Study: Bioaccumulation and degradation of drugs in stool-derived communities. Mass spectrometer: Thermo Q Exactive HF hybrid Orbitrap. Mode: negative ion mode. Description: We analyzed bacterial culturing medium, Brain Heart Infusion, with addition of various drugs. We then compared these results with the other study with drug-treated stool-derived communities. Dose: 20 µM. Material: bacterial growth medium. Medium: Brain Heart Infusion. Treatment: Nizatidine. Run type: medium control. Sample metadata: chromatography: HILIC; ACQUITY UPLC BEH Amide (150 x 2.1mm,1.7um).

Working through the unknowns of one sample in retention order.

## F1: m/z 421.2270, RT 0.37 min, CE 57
(80.964 100)(HO3S-) (421.226 45)(C20H37O7S- (precursor))
Result: Tentatively Docusate, CCCCC(CC)COC(=O)CC(C(=O)OCC(CC)CCCC)S(=O)(=O)O or a related isomer (C20H38O7S, [M-H]-).
Structure candidates for C20H38O7S [M-H]-, most likely first: Docusate, CCCCC(CC)COC(=O)CC(C(=O)OCC(CC)CCCC)S(=O)(=O)O 48%; 1,4-dioctoxy-1,4-dioxobutane-2-sulfonic acid, CCCCCCCCOC(=O)CC(C(=O)OCCCCCCCC)S(=O)(=O)O 10%; none of these 42%

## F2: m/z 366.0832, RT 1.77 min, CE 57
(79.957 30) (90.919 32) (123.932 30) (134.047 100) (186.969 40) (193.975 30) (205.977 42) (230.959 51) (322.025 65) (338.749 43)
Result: Ion formula C12H21ClN5O2S2-; adduct and structure open. Another ion of the same compound would help confirm this.

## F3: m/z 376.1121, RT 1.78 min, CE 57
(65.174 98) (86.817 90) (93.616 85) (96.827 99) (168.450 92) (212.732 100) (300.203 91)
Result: Ion formula C13H22N5O4S2-; adduct and structure open. Another ion of the same compound would help confirm this. Much of the strong signal is not assigned to this ion.

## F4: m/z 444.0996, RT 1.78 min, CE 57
(68.995 100)(CF3-) (103.942 24) (112.985 86) (375.206 29)
Result: Likely nizatidine, CNC(=C[N+](=O)[O-])NCCSCc1csc(CN(C)C)n1 (C12H21N5O2S2, [M+CF3COO]-). Class: Azoles. Another ion of the same compound would help confirm this.
